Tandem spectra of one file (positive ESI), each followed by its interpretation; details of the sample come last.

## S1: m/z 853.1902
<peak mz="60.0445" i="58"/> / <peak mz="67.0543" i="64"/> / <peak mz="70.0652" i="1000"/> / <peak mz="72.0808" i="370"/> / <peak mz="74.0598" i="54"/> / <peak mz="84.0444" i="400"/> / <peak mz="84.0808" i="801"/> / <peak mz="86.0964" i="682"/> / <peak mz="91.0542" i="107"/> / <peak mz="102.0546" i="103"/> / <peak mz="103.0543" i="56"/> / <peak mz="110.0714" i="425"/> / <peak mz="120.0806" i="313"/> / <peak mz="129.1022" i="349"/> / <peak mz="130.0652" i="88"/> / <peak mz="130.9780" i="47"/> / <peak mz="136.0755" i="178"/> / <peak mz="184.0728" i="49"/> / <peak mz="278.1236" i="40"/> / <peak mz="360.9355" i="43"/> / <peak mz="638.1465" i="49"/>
Low-mass fragments fit 136.0755 C8H10NO+, 130.0652 C9H8N+, 129.1022 C6H13N2O+, 120.0806 C8H10N+, 110.0714 C5H8N3+, 103.0543 C8H7+, 102.0546 C4H8NO2+, 91.0542 C7H7+, 86.0964 C5H12N+, 84.0808 C5H10N+, 84.0444 C4H6NO+, 74.0598 C3H8NO+, 72.0808 C4H10N+, 70.0652 C4H8N+, 67.0543 C5H7+, 60.0445 C2H6NO+. Possible markers: 136.0755 (tyrosine immonium), 120.0806 (phenylalanine immonium), 110.0714 (histidine immonium). No confident formula. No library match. tR 5.9 min.

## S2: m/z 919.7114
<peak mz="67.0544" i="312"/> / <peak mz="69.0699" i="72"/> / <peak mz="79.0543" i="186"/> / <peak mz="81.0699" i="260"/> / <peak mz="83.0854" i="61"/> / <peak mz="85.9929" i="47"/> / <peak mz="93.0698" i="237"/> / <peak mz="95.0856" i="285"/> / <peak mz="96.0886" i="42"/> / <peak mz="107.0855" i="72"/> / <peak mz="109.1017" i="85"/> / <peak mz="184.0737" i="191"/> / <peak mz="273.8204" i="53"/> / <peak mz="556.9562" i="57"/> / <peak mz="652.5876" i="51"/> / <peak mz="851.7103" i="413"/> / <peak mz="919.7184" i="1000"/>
Low-mass fragments fit 107.0855 C8H11+, 95.0856 C7H11+, 93.0698 C7H9+, 83.0854 C6H11+, 81.0699 C6H9+, 79.0543 C6H7+, 69.0699 C5H9+, 67.0544 C5H7+. No confident formula. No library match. tR 5.6 min.

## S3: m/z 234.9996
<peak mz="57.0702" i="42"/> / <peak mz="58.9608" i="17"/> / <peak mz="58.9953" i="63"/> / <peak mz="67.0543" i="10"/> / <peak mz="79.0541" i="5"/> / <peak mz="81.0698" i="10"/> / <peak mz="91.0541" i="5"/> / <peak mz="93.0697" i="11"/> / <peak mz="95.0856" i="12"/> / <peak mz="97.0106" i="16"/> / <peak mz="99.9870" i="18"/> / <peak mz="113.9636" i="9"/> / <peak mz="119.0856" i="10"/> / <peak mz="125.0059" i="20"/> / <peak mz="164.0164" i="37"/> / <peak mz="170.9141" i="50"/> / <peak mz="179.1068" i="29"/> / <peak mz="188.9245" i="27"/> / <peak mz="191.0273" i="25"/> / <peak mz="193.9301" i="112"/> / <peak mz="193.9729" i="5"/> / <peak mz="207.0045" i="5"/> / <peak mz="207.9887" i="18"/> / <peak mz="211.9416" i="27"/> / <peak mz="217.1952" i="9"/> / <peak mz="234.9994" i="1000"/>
Ion C10H7N2OS2+, likely [M+H]+ of C10H6N2OS2; structure open. tR 5.9 min.

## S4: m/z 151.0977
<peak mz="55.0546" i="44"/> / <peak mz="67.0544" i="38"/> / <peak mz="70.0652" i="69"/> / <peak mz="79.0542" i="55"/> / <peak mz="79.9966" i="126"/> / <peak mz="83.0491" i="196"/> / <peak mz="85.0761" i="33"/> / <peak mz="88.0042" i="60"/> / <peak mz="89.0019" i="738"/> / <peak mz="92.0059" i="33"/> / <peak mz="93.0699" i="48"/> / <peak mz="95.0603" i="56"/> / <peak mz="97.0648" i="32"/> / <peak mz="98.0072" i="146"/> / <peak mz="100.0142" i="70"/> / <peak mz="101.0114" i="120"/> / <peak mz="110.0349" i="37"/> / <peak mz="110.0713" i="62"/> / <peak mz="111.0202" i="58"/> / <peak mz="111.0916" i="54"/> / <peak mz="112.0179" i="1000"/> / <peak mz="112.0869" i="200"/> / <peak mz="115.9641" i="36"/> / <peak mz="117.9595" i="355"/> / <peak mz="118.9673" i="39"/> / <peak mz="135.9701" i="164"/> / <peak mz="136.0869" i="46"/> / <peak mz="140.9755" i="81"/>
Ion formula C7H11N4+; adduct and structure open. A better scan would help confirm this. Much of the strong signal is not assigned to this ion. tR 5.6 min.

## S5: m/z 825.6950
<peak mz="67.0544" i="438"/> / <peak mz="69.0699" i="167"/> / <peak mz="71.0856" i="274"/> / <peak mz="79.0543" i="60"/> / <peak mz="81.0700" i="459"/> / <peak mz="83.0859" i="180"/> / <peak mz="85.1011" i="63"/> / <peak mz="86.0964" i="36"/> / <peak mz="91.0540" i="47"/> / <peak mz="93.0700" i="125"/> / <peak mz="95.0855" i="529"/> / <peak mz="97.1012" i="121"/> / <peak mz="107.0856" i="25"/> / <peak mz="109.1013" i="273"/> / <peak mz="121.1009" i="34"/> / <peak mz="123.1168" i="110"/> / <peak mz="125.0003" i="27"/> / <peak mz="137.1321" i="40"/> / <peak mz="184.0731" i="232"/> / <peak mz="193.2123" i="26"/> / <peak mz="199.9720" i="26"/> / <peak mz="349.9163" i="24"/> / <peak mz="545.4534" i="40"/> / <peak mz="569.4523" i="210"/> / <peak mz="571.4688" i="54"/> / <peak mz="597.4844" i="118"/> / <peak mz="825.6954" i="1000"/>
Low-mass fragments fit 137.1321 C10H17+, 123.1168 C9H15+, 121.1009 C9H13+, 109.1013 C8H13+, 97.1012 C7H13+, 95.0855 C7H11+, 93.0700 C7H9+, 91.0540 C7H7+, 86.0964 C5H12N+, 85.1011 C6H13+, 83.0859 C6H11+, 81.0700 C6H9+, 79.0543 C6H7+, 71.0856 C5H11+, 69.0699 C5H9+, 67.0544 C5H7+. No confident formula. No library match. tR 5.5 min.

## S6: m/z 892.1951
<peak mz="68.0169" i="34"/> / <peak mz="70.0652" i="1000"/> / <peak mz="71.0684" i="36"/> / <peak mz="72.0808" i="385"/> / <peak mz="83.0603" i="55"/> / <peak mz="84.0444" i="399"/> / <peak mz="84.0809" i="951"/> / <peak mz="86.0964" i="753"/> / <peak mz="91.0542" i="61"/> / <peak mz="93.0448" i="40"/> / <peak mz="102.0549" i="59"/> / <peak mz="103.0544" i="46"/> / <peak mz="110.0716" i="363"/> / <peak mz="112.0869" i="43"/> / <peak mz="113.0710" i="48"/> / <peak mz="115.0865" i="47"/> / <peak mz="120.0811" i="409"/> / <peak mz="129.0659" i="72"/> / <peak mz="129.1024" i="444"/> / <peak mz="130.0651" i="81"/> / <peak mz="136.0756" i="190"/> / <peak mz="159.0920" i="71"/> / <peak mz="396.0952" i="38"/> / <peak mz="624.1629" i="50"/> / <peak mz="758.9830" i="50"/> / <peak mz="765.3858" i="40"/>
Low-mass fragments fit 159.0920 C10H11N2+, 136.0756 C8H10NO+, 130.0651 C9H8N+, 129.1024 C6H13N2O+, 129.0659 C5H9N2O2+, 120.0811 C8H10N+, 110.0716 C5H8N3+, 102.0549 C4H8NO2+, 91.0542 C7H7+, 86.0964 C5H12N+, 84.0809 C5H10N+, 84.0444 C4H6NO+, 83.0603 C4H7N2+, 72.0808 C4H10N+, 70.0652 C4H8N+. Possible markers: 136.0756 (tyrosine immonium), 120.0811 (phenylalanine immonium), 110.0716 (histidine immonium). No confident formula. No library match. tR 6.0 min.

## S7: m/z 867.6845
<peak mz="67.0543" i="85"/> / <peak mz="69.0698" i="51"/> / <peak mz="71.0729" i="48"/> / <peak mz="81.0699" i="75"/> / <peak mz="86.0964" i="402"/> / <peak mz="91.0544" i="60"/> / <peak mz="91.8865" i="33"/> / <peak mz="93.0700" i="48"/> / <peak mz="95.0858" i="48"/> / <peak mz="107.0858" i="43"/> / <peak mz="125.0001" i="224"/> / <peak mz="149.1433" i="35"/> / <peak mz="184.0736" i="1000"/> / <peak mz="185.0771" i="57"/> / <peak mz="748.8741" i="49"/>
Low-mass fragments fit 91.0544 C7H7+, 86.0964 C5H12N+, 81.0699 C6H9+, 69.0698 C5H9+, 67.0543 C5H7+. No confident formula. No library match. tR 5.6 min.

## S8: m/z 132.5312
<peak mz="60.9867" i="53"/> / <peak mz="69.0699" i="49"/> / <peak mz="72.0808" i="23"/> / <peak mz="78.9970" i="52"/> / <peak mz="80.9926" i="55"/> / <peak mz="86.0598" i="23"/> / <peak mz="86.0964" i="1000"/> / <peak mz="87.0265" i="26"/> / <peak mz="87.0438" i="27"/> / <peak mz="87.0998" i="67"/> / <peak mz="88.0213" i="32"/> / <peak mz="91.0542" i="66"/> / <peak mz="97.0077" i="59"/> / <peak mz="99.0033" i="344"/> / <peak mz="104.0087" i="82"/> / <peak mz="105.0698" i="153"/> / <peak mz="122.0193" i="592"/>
No confident formula. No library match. tR 6.0 min.

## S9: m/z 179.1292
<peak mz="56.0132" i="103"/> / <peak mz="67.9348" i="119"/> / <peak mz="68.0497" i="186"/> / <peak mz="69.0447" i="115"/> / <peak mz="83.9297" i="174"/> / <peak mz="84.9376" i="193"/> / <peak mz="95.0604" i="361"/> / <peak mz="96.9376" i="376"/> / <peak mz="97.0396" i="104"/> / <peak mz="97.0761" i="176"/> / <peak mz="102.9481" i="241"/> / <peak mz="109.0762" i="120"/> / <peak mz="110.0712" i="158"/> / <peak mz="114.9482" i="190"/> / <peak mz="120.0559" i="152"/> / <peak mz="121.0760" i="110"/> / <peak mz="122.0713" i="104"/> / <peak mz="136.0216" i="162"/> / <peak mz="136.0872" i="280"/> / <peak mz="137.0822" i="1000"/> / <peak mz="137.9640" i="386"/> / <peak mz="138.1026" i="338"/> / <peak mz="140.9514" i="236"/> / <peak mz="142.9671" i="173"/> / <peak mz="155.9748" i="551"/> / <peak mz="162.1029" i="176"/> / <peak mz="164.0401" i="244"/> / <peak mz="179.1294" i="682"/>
Ion formula C9H15N4+; adduct and structure open. tR 5.6 min.

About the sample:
Organism or sample type: Mus musculus
Instrument: Q Exactive
Preparation in this study: Aqueous and organic tissue extracts mixed; Q Exactive, positive mode, data-dependent MS2.
Study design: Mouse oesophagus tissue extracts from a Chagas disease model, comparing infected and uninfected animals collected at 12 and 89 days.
This injection: method: Q Exactive, positive mode, ddMS2; extract: aqueous and organic extracts mixed; material: oesophagus tissue
Project: Mice GIMap Oesophagus Positive
MassIVE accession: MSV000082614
